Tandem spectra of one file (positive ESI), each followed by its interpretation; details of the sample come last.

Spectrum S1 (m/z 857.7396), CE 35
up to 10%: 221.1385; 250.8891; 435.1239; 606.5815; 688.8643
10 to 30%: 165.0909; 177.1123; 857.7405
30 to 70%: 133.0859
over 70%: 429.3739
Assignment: Ion formula probably C58H97O4+. Another ion of the same compound would help confirm this. The spectrum may be mixed. RT 822 s.
Peak formulas, by exact mass: 165.0909 C10H13O2+; 429.3739 C29H49O2+; 857.7405 C58H97O4+ (precursor)

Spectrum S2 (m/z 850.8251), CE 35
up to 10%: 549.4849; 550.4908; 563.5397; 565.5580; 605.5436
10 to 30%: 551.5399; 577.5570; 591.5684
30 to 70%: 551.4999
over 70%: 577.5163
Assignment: Ion formula probably C54H108NO5+. Much of the strong signal is not assigned to this ion. The spectrum may be mixed. RT 835 s.

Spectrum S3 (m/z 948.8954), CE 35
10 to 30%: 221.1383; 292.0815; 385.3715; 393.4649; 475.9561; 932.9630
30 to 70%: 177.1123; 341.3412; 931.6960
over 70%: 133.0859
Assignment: Ion formula probably C60H118NO6+. The spectrum may be mixed. RT 834 s.
Peak formulas, by exact mass: 341.3412 C22H45O2+; 385.3715 C27H47N+•

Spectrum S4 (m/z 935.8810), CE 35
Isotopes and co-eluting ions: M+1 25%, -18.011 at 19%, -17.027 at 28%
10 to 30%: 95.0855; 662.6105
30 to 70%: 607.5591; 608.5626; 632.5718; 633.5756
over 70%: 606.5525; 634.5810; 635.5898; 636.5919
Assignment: Ion formula probably C59H116NO6+. What was isolated is the M+1 isotope of that ion. RT 827 s.

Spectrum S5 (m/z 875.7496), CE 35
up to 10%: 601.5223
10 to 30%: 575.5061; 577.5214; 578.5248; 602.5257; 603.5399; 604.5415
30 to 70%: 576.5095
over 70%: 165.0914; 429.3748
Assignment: By mass alone: 165.0914 C10H13O2+. The spectrum may be mixed. RT 821 s.

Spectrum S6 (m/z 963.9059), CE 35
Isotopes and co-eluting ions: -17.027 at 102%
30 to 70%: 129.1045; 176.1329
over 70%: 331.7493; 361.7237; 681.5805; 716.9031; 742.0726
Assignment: Ion formula probably C60H119N2O6+. Another ion of the same compound would help confirm this. RT 828 s.

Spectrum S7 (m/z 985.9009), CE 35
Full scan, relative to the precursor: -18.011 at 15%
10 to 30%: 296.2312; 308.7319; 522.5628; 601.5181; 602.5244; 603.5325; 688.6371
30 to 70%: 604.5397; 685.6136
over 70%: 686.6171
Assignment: The ion is C63H118NO6+. What was isolated is the M+1 isotope of that ion. RT 826 s.

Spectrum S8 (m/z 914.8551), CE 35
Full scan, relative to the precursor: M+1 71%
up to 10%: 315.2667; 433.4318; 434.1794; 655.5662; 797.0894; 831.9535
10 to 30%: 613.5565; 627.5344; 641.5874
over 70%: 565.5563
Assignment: C59H112NO5+; most likely C59H108O5 as [M+NH4]+. No structure assigned. RT 832 s.
Peak formulas, by exact mass: 565.5563 C37H73O3+; 613.5565 C41H73O3+; 641.5874 C43H77O3+

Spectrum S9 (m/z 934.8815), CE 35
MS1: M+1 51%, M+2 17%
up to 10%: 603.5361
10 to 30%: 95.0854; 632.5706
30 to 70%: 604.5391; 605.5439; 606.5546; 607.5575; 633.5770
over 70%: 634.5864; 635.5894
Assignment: Ion formula probably C59H116NO6+. A better scan would help confirm this. RT 830 s.

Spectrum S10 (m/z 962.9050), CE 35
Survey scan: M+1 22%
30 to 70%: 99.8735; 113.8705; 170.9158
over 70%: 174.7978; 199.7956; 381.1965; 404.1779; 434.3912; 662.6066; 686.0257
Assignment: Ion formula probably C61H118NO6+. What was isolated is the M+2 isotope of that ion. RT 826 s.

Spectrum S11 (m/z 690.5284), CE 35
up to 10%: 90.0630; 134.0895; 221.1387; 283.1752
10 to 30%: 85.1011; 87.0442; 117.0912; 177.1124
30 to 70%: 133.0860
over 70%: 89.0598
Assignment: By mass alone: 117.0912 C6H13O2+, 89.0598 C4H9O2+, 87.0442 C4H7O2+, 85.1011 C6H13+. Possible markers: 89.0598 (polyethylene glycol unit). RT 843 s.

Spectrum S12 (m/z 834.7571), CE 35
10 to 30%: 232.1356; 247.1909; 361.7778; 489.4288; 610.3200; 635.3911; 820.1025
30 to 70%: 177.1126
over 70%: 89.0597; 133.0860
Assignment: Ion formula probably C52H100NO6+. RT 841 s.
Peak formulas, by exact mass: 247.1909 C13H27O4+; 489.4288 C32H57O3+

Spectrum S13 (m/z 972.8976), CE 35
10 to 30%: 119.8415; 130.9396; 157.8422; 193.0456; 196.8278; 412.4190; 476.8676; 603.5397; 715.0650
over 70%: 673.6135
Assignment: Ion formula probably C62H118NO6+. RT 843 s.

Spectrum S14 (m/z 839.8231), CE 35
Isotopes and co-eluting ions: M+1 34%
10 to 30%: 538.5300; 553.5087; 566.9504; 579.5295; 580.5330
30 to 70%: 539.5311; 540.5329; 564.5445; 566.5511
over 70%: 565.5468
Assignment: Ion formula probably C53H108NO5+. What was isolated is the M+1 isotope of that ion. RT 821 s.

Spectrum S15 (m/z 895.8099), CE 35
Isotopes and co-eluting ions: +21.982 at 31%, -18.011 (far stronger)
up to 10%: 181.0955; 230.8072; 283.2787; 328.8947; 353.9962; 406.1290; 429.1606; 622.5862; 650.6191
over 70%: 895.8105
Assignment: The ion is C57H108NaO5+. Another ion of the same compound would help confirm this. RT 846 s.

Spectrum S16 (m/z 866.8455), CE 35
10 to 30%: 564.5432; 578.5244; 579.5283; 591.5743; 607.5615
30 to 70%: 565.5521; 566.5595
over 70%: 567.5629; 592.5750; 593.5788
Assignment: Ion formula probably C55H110NO5+. What was isolated is the M+2 isotope of that ion. RT 846 s.

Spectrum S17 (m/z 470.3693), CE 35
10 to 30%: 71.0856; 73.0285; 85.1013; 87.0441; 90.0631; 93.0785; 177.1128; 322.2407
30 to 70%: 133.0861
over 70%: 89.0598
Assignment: Ion formula probably C23H52NO8+. RT 825 s.
Chance of each structure for C23H48O8 [M+NH4]+: CCCCCCCCCOCCOCCOCCOCCOCCOCCOCCO 30%; other 70%
Peak formulas, by exact mass: 71.0856 C5H11+; 73.0285 C3H5O2+; 85.1013 C6H13+; 87.0441 C4H7O2+; 89.0598 C4H9O2+; 177.1128 C8H17O4+

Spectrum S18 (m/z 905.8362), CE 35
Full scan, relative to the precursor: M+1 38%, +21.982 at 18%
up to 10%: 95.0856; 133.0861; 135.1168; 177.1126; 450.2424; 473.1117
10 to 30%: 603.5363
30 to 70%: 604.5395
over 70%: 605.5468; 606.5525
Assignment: The ion is C57H110NO6+. What was isolated is the M+1 isotope of that ion. RT 841 s.

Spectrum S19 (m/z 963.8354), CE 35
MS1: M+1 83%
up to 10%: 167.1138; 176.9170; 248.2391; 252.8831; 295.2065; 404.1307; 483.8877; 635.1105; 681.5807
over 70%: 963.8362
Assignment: The ion is C61H112NaO6+. Another ion of the same compound would help confirm this. RT 827 s.

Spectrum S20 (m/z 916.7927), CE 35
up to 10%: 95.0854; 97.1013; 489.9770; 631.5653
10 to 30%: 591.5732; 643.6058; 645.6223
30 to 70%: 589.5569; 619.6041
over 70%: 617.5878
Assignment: By mass alone: 97.1013 C7H13+, 95.0854 C7H11+. RT 846 s.

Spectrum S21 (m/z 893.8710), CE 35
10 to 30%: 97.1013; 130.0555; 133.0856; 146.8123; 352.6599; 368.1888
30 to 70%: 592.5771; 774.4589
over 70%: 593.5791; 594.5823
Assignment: Ion formula probably C57H114NO5+. What was isolated is the M+1 isotope of that ion. RT 846 s.

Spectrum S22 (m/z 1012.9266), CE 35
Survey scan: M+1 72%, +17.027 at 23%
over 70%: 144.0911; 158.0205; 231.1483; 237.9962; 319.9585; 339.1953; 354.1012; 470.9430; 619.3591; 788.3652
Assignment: Ion formula probably C65H122NO6+. A better scan would help confirm this. Much of the strong signal is not assigned to this ion. RT 828 s.

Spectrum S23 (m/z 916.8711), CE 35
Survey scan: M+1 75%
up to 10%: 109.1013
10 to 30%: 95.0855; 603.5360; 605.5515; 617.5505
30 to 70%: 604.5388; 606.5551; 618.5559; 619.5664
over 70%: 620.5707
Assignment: Ion formula probably C59H114NO5+. A better scan would help confirm this. RT 820 s.

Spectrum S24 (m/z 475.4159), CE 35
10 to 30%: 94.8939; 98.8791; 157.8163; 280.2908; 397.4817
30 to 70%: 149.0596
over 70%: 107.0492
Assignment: Ion formula probably C31H55O3+. A better scan would help confirm this. RT 840 s.
Chance of each structure for C31H54O3 [M+H]+: octadecyl 3-(3-tert-butyl-4-hydroxyphenyl)propanoate, CCCCCCCCCCCCCCCCCCOC(=O)CCc1ccc(O)c(C(C)(C)C)c1 30%; other 70%
Peak formulas, by exact mass: 107.0492 C7H7O+; 149.0596 C9H9O2+

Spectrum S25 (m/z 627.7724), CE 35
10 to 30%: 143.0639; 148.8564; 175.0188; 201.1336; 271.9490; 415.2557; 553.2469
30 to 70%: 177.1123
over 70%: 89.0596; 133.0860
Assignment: By mass alone: 89.0596 C4H9O2+. Possible markers: 89.0596 (polyethylene glycol unit). RT 839 s.

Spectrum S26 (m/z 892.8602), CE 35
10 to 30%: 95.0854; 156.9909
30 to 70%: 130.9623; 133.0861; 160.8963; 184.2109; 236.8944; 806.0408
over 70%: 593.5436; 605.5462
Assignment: Ion formula probably C57H112NO5+. What was isolated is the M+2 isotope of that ion. RT 840 s.

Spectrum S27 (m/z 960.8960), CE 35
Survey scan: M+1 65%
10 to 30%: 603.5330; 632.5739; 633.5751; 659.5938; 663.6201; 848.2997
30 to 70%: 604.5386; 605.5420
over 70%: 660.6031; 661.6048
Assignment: The ion is C61H118NO6+. RT 829 s.

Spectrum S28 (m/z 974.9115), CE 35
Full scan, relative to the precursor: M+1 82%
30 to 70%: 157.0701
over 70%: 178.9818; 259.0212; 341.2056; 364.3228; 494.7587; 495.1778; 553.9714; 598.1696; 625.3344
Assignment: Ion formula probably C62H120NO6+. A better scan would help confirm this. Much of the strong signal is not assigned to this ion. RT 833 s.

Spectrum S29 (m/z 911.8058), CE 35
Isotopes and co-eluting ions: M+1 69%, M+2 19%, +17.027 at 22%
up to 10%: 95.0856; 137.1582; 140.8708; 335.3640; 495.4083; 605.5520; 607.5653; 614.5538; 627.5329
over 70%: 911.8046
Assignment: C57H108NaO6+; most likely C57H108O6 as [M+Na]+. No structure assigned. Likely class: Glycerolipids. RT 830 s.
Peak formulas, by exact mass: 95.0856 C7H11+; 605.5520 C39H73O4+; 627.5329 C39H72NaO4+; 911.8046 C57H108NaO6+ (precursor)

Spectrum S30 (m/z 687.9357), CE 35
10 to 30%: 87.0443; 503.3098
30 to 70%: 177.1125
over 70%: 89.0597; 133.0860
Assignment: By mass alone: 89.0597 C4H9O2+, 87.0443 C4H7O2+. Possible markers: 89.0597 (polyethylene glycol unit). The spectrum may be mixed. RT 826 s.

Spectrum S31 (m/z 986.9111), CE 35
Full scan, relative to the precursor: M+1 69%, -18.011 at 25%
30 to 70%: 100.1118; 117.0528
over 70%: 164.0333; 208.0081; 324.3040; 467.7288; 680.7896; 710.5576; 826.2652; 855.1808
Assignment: Ion formula probably C63H120NO6+. Much of the strong signal is not assigned to this ion. RT 833 s.

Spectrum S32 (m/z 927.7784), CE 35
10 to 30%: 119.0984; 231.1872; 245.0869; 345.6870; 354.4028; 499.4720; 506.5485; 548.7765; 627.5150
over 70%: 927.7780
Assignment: Ion formula probably C57H108KO6+. Another ion of the same compound would help confirm this. RT 833 s.

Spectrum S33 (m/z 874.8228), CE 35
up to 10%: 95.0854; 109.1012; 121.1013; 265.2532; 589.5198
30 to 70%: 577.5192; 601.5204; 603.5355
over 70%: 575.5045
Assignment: Ion formula probably C56H108NO5+. RT 823 s.
Peak formulas, by exact mass: 95.0854 C7H11+; 109.1012 C8H13+; 121.1013 C9H13+; 265.2532 C18H33O+; 575.5045 C37H67O4+; 577.5192 C37H69O4+; 589.5198 C38H69O4+; 603.5355 C39H71O4+

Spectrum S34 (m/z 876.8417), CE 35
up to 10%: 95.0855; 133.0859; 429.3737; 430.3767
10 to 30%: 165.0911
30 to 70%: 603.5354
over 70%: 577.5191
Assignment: By mass alone: 95.0855 C7H11+. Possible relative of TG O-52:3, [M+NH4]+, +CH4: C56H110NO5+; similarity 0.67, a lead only. The spectrum may be mixed. RT 833 s.

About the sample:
Organism: Homo sapiens
Instrument: Obitrap ID-X Tribrid
Method: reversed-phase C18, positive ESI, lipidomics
Decomposition stage: Fresh
Clinical group: deceased body donor
Material: tibial bone
Time: 2-10 days (fresh, pre-placement)
Data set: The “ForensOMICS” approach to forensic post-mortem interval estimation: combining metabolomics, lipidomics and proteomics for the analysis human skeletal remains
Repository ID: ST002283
